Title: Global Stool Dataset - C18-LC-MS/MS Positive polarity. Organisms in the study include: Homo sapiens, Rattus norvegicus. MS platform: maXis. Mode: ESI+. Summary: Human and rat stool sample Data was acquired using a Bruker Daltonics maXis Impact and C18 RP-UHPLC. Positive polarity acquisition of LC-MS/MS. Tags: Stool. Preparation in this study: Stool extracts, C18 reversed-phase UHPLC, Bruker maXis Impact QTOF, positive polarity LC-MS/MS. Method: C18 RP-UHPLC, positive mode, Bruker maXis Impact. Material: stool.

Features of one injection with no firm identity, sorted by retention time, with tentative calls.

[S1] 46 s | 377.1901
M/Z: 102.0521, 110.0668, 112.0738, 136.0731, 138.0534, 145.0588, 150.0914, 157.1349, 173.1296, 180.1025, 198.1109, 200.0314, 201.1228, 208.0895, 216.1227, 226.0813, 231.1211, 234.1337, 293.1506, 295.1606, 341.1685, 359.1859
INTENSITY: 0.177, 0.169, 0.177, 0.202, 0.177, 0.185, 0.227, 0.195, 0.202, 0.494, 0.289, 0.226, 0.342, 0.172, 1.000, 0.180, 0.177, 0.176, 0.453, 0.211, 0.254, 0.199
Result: C16H29N2O8+; most likely C16H28N2O8 as [M+H]+. No structure assigned. A better scan would help confirm this.
Peak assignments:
- 150.0914 = C9H12NO+
- 180.1025 = C10H14NO2+
- 198.1109 = C10H16NO3+
- 200.0314 = C8H8O6+•
- 201.1228 = C9H17N2O3+
- 216.1227 = C10H18NO4+
- 231.1211 = C11H19O5+
- 234.1337 = C10H20NO5+
- 293.1506 = C15H21N2O4+ loss of CH8O4
- 341.1685 = C16H25N2O6+ loss of 2 H2O
Ranked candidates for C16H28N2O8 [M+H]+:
- CC(C)C(NCC(=O)C(O)C(O)C(O)CO)C(=O)N1CCCC1C(=O)O (in silico) 0.12
- not listed 0.88

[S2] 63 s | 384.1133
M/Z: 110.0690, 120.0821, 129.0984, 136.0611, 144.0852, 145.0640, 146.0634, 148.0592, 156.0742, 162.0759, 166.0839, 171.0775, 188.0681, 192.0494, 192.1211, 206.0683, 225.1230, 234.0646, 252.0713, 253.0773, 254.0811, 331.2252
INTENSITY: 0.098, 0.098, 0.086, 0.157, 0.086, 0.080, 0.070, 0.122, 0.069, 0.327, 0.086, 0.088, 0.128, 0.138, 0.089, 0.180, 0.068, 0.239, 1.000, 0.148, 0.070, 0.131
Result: [M+H]+ of C14H17N5O8, probably S-N6-succinyladenosine, O=C(O)CC(Nc1ncnc2c1ncn2C1OC(CO)C(O)C1O)C(=O)O.
Peak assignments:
- 145.0640 = C10H9O+
- 148.0592 = C5H10NO4+
- 192.0494 = C6H10NO6+
- 225.1230 = C11H17N2O3+
- 234.0646 = C11H10N2O4+•
Ranked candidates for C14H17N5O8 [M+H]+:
- S-N6-succinyladenosine, O=C(O)CC(Nc1ncnc2c1ncn2C1OC(CO)C(O)C1O)C(=O)O 0.79
- not listed 0.21

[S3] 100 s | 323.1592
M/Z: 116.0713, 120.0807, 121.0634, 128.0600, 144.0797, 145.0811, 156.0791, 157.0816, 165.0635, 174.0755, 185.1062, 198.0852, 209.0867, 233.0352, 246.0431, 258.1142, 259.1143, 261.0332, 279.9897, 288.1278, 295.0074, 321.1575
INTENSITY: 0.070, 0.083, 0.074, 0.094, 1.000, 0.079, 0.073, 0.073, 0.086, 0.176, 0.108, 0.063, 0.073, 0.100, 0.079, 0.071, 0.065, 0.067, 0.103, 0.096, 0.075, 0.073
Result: Tentative composition C16H23N2O5+.
Peak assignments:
- 116.0713 = C5H10NO2+
- 120.0807 = C8H10N+
- 121.0634 = C8H9O+
- 144.0797 = C10H10N+
- 174.0755 = C7H12NO4+
- 185.1062 = C12H13N2+

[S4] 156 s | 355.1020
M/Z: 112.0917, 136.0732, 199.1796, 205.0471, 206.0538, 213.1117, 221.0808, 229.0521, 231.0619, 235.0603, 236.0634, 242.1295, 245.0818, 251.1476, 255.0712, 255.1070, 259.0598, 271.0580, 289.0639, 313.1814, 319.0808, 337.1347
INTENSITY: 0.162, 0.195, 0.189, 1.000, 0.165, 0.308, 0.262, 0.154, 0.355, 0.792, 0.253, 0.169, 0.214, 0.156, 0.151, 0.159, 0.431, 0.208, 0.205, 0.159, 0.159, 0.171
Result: C16H19O9+; most likely C16H18O9 as [M+H]+. No structure assigned. Some main peaks are unassigned, so the spectrum may be mixed.

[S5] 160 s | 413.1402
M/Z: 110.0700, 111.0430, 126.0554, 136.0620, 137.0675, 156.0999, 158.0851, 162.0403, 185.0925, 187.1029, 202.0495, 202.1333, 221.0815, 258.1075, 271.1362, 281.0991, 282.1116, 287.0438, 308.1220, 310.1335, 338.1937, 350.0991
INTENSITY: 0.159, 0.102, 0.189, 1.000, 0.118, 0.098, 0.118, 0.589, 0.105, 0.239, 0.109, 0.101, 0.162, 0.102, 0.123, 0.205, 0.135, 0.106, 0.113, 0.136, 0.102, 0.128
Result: Tentatively N6-Threonylcarbamoyladenosine, CC(O)C(NC(=O)Nc1ncnc2c1ncn2C1OC(CO)C(O)C1O)C(=O)O (C15H20N6O8, [M+H]+).
Peak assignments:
- 110.0700 = C5H8N3+
- 111.0430 = C6H7O2+
- 126.0554 = C6H8NO2+
- 136.0620 = C5H6N5+
- 185.0925 = C8H13N2O3+
- 202.0495 = C11H8NO3+
- 202.1333 = C12H16N3+
- 258.1075 = C10H16N3O5+
- 281.0991 = C10H13N6O4+
Ranked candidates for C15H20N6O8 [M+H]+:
- N6-Threonylcarbamoyladenosine, CC(O)C(NC(=O)Nc1ncnc2c1ncn2C1OC(CO)C(O)C1O)C(=O)O 0.51
- CC(O)C(NC(=O)Nc1ncnc2c1ncn2C1(CO)OCC(O)C1O)C(=O)O 0.05
- CC(O)C(NC(=O)Nc1ncnc2c1ncn2C1(O)COC(CO)C1O)C(=O)O 0.03
- not listed 0.41

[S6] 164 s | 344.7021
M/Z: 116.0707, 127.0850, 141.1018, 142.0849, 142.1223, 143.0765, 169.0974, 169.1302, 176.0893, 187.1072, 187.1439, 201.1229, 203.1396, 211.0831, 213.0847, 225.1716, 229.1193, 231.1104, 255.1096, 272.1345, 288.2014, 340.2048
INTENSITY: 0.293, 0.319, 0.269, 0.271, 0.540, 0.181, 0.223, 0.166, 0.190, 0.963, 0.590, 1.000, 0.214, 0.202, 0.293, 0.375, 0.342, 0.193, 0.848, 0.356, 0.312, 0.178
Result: Small ions: 116.0707 C5H10NO2+.

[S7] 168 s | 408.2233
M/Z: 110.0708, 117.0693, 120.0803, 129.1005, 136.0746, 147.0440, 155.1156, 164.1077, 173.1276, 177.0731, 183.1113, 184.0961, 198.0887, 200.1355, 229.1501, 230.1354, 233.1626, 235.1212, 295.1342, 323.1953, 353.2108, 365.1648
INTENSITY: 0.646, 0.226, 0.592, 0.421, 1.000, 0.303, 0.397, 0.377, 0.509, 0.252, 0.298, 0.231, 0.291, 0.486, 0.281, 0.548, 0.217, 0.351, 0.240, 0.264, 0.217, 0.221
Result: Small ions: 164.1077 C10H14NO+, 120.0803 C8H10N+, 117.0693 C9H9+.

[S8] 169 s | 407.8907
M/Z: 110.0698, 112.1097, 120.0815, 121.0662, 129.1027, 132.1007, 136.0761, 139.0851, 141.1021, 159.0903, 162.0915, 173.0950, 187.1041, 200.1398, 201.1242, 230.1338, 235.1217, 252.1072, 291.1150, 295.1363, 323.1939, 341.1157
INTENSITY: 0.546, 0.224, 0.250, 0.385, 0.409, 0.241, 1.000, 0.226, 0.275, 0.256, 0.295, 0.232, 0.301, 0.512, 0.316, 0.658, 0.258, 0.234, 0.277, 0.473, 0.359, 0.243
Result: Small ions: 136.0761 C8H10NO+, 129.1027 C6H13N2O+, 120.0815 C8H10N+.

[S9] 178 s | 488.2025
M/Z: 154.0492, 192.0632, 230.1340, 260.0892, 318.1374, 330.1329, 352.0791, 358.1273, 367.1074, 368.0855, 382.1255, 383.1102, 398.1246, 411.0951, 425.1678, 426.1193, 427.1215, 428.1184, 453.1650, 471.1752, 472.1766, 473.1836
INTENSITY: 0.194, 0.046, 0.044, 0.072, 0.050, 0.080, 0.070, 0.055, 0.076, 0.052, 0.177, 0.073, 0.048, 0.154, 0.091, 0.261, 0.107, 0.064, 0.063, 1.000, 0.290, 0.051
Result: Mass differences fit NH3 to 471.1752. Formula candidates: C24H30N3O8+, score 0.60. Under C24H30N3O8+: main product ions: 471.1752 C24H27N2O8+, 453.1650 C24H25N2O7+, 425.1678 C23H25N2O6+, 398.1246 C21H20NO7+, 383.1102 C21H19O7+, 358.1273 C19H20NO6+, 352.0791 C14H14N3O8+, 330.1329 C18H20NO5+, 154.0492 C7H8NO3+.

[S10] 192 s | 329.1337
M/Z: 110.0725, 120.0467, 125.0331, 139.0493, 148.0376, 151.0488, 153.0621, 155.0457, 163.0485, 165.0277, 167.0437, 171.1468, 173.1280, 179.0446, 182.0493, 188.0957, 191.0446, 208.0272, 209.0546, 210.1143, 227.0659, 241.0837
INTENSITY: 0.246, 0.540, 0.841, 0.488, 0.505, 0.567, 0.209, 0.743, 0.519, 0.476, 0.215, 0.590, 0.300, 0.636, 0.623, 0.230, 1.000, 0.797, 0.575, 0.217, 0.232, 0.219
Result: Small ions: 139.0493 C6H7N2O2+.

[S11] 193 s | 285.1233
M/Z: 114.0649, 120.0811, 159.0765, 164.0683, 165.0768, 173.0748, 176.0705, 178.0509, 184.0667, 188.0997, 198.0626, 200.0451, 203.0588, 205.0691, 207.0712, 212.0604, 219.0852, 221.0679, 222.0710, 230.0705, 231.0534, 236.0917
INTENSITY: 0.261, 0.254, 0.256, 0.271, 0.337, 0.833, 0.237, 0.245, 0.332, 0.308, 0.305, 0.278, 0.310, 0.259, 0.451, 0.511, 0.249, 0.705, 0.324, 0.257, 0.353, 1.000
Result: Tentative composition C16H17N2O3+. Some main peaks are unassigned, so the spectrum may be mixed.

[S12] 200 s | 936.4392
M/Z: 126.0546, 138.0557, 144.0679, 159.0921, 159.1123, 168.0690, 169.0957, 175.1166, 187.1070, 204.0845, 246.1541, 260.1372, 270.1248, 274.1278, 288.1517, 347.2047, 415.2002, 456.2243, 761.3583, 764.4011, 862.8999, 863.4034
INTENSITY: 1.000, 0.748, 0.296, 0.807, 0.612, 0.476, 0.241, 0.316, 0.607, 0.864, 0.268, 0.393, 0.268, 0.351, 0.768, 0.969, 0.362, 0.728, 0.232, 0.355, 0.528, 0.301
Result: Small ions: 138.0557 C7H8NO2+.

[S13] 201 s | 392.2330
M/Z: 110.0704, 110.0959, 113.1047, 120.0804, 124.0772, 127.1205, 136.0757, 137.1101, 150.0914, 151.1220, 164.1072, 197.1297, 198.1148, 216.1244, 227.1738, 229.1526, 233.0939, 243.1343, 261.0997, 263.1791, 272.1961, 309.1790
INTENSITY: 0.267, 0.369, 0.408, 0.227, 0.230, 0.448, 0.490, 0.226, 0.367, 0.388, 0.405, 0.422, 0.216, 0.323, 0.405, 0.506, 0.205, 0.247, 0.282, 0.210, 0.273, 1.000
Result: Small ions: 164.1072 C10H14NO+, 150.0914 C9H12NO+, 120.0804 C8H10N+, 110.0959 C7H12N+, 110.0704 C5H8N3+.

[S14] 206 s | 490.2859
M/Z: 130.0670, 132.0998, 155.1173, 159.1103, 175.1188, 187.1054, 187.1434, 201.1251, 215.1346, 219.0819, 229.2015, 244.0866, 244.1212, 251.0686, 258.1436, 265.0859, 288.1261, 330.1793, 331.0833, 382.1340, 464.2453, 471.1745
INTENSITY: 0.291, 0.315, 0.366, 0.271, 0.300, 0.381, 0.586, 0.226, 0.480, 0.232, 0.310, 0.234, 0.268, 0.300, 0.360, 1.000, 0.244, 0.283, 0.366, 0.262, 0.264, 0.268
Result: Not annotated.

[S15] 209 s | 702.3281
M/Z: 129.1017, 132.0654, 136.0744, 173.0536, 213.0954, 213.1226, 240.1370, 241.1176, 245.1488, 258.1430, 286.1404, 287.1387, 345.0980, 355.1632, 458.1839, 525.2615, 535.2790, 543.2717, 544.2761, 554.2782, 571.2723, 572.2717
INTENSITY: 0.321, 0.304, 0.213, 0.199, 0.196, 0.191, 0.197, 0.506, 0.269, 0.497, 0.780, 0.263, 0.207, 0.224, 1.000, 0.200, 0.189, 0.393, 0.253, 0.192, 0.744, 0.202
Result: Tentative composition C41H44N5O6+.
Peak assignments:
- 129.1017 = C6H13N2O+
- 132.0654 = C5H10NO3+
- 213.1226 = C10H17N2O3+
- 240.1370 = C16H18NO+
- 241.1176 = C11H17N2O4+
- 245.1488 = C11H21N2O4+
- 258.1430 = C11H20N3O4+
- 287.1387 = C16H19N2O3+
- 345.0980 = C19H13N4O3+
- 355.1632 = C20H23N2O4+
- 535.2790 = C31H39N2O6+
Ranked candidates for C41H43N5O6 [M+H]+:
- COc1cc(-c2cn(C)c(=O)c(C)c2C)cc(OC)c1CN1Cc2ccc(-c3cccc4c3n(C)c(=O)n4C3CCC(=O)NC3=O)cc2C2(CC2)C1 0.14
- not listed 0.86

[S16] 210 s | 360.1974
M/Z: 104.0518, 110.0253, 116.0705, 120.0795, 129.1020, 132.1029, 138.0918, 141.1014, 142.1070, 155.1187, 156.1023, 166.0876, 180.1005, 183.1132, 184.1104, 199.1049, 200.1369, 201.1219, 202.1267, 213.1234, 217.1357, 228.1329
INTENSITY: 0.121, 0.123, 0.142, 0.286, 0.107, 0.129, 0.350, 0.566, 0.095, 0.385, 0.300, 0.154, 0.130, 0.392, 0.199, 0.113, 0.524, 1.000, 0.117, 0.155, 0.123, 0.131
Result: Small ions: 156.1023 C8H14NO2+, 138.0918 C8H12NO+, 116.0705 C5H10NO2+.

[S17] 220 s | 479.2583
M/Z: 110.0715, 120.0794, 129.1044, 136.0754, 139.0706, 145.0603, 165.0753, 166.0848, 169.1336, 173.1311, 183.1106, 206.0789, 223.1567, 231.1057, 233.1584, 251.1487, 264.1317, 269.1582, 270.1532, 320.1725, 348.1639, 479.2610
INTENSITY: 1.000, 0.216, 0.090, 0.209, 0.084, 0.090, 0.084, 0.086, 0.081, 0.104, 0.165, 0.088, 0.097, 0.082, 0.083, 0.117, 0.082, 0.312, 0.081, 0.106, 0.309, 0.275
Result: Tentative composition C22H35N6O6+. A better scan would help confirm this.
Peak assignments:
- 110.0715 = C5H8N3+
- 120.0794 = C8H10N+
- 136.0754 = C8H10NO+
- 139.0706 = C3H11N2O4+
- 145.0603 = C5H9N2O3+
- 165.0753 = C6H13O5+
- 169.1336 = C9H17N2O+
- 173.1311 = C13H17+
- 183.1106 = C7H13N5O+•
- 348.1639 = C16H22N5O4+
- 479.2610 = C22H35N6O6+ precursor

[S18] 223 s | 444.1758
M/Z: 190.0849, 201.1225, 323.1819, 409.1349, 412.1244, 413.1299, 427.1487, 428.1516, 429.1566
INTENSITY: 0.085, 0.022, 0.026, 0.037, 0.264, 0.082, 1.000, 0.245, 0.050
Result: Mass differences fit NH3 to 427.1487. Formula candidates: C20H25F3N3O5+, score 0.22.

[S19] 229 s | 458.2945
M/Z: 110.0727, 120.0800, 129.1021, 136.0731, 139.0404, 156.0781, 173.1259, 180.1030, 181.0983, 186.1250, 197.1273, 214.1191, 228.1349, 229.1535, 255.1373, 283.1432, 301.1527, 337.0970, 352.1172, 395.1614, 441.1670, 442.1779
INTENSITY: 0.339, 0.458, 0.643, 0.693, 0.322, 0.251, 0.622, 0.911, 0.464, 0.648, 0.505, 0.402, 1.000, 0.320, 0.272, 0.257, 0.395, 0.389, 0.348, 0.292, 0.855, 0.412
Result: Small ions: 120.0800 C8H10N+.

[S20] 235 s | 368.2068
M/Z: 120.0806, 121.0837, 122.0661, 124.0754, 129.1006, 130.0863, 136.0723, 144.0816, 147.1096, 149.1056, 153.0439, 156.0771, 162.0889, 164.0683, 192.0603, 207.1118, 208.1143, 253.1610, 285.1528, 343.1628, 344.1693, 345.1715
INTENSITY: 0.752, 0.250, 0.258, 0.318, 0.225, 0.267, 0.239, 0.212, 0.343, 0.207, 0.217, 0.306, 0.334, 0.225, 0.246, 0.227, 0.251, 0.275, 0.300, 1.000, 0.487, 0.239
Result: Small ions: 144.0816 C10H10N+, 120.0806 C8H10N+.

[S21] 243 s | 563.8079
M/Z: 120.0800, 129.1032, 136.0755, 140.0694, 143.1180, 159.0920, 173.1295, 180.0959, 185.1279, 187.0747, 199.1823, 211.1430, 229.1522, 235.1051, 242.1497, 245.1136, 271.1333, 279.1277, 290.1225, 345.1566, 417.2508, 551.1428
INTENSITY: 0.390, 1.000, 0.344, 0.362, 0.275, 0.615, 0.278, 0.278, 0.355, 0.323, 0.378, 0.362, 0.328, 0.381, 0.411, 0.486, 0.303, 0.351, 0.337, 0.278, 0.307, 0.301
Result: Small ions: 143.1180 C7H15N2O+, 120.0800 C8H10N+.

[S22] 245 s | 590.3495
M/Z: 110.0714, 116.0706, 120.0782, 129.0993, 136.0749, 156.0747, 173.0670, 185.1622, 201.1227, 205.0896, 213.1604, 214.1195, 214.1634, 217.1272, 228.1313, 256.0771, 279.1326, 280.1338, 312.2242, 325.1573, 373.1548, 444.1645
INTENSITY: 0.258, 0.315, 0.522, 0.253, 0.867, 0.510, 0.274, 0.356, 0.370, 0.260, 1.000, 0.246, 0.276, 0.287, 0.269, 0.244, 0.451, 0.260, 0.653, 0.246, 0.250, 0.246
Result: Tentative composition C30H48N5O7+. A better scan would help confirm this.
Peak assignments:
- 110.0714 = C5H8N3+
- 116.0706 = C5H10NO2+
- 136.0749 = C8H10NO+
- 173.0670 = C5H9N4O3+
- 201.1227 = C9H17N2O3+
- 205.0896 = C15H11N+•
- 213.1604 = C11H21N2O2+
- 228.1313 = C5H18N5O5+
- 279.1326 = C14H19N2O4+
- 280.1338 = C18H18NO2+
- 312.2242 = C11H30N5O5+
Ranked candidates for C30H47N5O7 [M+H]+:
- CC(C)CC(N)C(=O)NC(C(=O)NC(C(=O)NC(Cc1ccc(O)cc1)C(=O)N1CCCC1C(=O)O)C(C)C)C(C)C 0.25
- not listed 0.75
